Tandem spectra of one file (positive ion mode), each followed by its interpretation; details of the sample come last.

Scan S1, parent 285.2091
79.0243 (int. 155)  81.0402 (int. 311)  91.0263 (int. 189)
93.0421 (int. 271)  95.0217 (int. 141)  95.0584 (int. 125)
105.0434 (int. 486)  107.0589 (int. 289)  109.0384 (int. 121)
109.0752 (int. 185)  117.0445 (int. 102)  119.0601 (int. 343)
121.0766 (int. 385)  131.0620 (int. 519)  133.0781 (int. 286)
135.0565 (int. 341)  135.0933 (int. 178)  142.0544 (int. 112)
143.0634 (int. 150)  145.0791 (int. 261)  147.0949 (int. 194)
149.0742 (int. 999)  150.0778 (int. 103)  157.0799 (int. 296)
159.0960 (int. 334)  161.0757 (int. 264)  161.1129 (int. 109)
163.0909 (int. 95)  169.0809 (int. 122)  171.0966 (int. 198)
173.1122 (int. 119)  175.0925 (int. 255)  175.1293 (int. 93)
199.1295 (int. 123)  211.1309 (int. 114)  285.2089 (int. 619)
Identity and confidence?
Fragments with one fitting formula: 119.0601 C7H7N2+, 117.0445 C7H5N2+. Retention 8.3 min.

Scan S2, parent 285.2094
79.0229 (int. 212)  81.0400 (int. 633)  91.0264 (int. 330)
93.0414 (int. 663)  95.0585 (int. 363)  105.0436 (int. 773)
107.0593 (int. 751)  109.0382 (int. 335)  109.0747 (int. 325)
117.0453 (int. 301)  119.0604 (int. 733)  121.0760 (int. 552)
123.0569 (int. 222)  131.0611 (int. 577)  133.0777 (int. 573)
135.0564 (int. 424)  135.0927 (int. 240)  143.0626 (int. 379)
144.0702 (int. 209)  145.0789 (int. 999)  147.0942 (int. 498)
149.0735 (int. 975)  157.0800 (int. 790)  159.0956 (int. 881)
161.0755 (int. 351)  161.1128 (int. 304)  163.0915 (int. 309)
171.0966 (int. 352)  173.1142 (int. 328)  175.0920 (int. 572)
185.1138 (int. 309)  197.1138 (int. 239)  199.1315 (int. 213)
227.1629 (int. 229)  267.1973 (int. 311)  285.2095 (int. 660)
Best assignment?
Neutral losses: H2O to 267.1973. Fragments with one fitting formula: 119.0604 C7H7N2+, 117.0453 C7H5N2+. Retention 8.3 min.

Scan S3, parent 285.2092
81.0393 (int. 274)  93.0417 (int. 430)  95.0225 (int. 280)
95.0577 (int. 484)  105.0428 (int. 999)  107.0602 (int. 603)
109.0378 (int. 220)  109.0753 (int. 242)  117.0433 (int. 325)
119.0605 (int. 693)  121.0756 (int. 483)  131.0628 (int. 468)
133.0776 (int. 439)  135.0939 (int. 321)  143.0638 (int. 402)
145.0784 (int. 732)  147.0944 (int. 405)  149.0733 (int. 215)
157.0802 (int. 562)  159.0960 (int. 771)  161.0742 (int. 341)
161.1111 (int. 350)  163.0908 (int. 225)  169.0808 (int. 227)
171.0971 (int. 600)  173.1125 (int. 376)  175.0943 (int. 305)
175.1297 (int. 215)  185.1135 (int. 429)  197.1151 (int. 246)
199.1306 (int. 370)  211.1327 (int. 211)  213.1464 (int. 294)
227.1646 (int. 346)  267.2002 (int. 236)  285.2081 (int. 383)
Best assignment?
Fragments with one fitting formula: 119.0605 C7H7N2+, 107.0602 C6H7N2+. Retention 8.1 min.

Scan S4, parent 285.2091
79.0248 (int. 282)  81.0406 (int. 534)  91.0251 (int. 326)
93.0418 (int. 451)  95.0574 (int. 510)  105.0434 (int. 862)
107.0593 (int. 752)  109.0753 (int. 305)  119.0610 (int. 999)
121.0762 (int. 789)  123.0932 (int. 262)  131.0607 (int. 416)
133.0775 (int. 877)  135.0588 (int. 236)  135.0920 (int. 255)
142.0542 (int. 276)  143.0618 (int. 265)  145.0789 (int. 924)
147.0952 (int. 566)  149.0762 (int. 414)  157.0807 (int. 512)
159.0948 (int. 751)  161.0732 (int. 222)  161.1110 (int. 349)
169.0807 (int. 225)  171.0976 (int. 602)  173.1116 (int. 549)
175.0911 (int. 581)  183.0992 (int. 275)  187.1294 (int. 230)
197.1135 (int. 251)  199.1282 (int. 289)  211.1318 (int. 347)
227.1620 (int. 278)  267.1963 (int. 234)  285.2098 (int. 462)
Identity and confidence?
Fragments with one fitting formula: 135.0920 C8H11N2+, 119.0610 C7H7N2+. Retention 8.1 min.

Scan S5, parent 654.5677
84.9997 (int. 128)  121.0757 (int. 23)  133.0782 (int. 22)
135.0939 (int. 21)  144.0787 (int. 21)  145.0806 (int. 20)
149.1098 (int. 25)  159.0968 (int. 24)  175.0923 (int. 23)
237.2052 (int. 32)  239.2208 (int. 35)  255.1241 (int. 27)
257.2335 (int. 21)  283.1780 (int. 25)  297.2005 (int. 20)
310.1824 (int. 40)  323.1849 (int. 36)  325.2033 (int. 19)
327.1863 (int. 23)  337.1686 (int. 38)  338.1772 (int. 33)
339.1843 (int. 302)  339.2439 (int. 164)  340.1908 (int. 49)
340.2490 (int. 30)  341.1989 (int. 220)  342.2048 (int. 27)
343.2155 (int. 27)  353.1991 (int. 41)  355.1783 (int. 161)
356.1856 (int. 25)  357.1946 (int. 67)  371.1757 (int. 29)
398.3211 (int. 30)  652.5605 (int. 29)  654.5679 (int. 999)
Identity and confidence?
No annotation. Retention 8.2 min.

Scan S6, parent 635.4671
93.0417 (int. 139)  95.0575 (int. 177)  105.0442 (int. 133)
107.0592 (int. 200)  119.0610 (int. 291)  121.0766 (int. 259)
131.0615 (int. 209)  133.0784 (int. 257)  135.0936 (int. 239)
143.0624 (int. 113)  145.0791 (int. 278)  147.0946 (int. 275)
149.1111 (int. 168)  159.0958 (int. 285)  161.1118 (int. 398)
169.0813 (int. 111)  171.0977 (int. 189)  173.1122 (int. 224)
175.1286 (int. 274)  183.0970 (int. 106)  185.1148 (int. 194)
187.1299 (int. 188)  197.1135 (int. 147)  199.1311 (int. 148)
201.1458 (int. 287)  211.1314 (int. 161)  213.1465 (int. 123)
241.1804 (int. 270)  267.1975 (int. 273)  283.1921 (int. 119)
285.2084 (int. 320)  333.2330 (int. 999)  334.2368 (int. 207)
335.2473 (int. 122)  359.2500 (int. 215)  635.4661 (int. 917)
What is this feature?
Fragments with one fitting formula: 105.0442 C6H5N2+. Retention 8.2 min.

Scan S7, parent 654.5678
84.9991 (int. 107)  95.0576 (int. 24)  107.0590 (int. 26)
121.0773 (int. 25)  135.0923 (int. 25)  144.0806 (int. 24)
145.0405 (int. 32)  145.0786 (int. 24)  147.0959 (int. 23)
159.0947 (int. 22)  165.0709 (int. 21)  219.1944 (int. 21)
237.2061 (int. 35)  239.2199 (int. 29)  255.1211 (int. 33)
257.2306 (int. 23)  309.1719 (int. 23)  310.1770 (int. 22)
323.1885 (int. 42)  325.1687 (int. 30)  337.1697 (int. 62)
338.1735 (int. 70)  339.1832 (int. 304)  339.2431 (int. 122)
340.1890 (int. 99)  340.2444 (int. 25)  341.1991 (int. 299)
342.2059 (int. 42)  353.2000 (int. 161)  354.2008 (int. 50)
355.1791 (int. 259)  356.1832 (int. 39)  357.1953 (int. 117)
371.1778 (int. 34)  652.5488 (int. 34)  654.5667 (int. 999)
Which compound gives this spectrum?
Fragments with one fitting formula: 144.0806 C10H10N+, 135.0923 C8H11N2+. Retention 8.1 min.

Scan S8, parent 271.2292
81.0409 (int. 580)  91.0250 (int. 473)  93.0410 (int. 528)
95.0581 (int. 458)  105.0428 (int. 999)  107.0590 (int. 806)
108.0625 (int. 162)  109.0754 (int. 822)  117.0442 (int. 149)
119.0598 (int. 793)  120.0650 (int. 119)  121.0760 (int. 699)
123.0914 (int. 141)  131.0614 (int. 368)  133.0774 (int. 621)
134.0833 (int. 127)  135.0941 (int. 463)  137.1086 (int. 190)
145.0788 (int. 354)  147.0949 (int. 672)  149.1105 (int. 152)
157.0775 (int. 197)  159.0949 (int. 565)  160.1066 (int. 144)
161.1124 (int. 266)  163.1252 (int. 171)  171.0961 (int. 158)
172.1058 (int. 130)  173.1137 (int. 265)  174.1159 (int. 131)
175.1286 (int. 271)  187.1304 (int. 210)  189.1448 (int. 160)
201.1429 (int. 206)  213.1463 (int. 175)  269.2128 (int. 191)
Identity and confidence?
Unassigned. Retention 8.4 min.

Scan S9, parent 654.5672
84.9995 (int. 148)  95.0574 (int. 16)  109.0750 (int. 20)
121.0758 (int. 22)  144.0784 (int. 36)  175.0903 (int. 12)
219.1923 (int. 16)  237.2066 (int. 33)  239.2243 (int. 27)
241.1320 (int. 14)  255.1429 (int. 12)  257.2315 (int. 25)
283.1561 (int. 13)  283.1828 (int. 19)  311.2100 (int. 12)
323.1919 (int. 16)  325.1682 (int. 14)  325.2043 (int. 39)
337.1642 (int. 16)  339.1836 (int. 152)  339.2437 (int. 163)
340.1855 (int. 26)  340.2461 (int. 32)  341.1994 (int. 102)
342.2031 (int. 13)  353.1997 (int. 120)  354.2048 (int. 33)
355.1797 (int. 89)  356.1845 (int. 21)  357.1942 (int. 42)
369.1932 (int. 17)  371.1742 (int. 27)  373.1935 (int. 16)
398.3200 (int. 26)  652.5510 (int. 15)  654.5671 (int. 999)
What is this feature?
Unassigned. Retention 8.3 min.

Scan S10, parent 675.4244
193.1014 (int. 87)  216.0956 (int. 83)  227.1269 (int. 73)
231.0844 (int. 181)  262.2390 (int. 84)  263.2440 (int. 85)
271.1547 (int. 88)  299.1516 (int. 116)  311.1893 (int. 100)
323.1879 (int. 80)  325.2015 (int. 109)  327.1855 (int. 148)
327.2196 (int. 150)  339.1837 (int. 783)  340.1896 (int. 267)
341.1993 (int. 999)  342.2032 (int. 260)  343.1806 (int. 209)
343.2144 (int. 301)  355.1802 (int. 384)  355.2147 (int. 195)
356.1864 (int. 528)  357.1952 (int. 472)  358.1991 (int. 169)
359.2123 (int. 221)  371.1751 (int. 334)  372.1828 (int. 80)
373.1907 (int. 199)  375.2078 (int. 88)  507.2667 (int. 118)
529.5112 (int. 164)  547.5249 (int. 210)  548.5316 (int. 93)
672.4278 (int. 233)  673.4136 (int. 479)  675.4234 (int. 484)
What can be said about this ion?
Unassigned. Retention 8.1 min.

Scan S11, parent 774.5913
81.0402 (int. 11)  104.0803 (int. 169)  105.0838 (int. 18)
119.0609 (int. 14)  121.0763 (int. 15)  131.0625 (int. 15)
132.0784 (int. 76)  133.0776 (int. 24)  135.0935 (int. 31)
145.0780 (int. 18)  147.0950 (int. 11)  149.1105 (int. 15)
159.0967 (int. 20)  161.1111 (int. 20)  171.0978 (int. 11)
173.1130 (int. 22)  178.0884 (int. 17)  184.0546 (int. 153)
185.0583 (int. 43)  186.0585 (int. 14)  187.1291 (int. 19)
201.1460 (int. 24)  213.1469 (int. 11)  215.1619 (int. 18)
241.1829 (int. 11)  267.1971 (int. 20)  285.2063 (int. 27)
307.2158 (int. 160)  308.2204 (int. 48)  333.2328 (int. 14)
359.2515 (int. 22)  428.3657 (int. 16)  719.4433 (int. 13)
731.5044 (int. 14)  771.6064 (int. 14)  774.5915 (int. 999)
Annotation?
Fragments with one fitting formula: 119.0609 C7H7N2+. Retention 8.0 min.

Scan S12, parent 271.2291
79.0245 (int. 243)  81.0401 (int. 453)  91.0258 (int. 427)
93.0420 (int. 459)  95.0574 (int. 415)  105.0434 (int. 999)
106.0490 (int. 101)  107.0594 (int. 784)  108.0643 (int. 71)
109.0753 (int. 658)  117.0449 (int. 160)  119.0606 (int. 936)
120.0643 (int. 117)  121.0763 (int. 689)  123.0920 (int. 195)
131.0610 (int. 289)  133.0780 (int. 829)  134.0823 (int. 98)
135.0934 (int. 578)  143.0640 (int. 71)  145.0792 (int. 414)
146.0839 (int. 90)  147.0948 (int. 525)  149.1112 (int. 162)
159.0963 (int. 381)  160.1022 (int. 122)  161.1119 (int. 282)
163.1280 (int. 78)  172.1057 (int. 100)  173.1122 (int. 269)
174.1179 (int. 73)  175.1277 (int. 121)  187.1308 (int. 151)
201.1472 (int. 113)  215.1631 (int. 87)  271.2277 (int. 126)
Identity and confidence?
Unknown. Retention 8.3 min.

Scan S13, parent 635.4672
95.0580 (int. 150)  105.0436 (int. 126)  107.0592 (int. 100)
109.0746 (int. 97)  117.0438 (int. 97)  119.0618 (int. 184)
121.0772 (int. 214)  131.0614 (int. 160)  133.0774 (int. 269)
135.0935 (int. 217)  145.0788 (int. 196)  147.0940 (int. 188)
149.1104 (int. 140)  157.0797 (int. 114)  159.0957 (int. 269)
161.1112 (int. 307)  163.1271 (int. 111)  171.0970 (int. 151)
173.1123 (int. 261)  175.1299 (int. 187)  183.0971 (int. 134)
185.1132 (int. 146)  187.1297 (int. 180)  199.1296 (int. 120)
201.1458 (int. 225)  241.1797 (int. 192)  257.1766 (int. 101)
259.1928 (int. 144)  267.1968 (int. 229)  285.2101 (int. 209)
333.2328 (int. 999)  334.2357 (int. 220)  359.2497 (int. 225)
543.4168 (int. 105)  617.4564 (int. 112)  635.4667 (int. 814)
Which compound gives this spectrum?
Neutral losses: H2O to 617.4564. Retention 8.2 min.

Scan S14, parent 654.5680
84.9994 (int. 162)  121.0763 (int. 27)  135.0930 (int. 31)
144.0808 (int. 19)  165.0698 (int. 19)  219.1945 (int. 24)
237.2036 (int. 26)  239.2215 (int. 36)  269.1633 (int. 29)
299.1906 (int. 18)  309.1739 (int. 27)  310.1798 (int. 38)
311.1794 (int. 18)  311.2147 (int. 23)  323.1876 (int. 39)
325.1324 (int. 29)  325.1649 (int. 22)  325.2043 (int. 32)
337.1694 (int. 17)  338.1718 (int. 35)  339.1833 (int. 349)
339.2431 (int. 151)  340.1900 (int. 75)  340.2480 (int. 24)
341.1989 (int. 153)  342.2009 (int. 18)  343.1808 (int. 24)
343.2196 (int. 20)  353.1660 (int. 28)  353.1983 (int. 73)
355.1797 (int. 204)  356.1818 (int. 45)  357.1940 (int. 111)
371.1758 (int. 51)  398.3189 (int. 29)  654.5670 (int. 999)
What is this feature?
Fragments with one fitting formula: 144.0808 C10H10N+. Retention 8.4 min.

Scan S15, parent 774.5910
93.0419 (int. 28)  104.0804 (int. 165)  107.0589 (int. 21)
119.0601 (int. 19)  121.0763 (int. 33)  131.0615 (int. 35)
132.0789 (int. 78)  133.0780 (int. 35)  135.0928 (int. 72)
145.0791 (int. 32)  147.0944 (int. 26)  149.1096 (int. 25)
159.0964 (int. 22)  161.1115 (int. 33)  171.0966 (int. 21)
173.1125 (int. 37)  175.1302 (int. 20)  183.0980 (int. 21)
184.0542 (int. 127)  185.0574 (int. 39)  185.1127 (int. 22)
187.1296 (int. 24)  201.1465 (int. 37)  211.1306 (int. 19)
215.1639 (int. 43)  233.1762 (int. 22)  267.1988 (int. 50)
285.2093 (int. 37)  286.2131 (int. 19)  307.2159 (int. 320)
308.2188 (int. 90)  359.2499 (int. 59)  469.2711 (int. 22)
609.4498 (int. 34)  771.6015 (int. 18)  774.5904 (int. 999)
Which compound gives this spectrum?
Fragments with one fitting formula: 119.0601 C7H7N2+. Retention 8.0 min.

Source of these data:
Source: Sarcophyton glaucum
MS platform: maXis
Setting: marine, 5-30 m depth
Material: soft coral, dried
Method: C18 reverse phase, ESI positive, maXis
Extract: dichloromethane-methanol (1:1)
Data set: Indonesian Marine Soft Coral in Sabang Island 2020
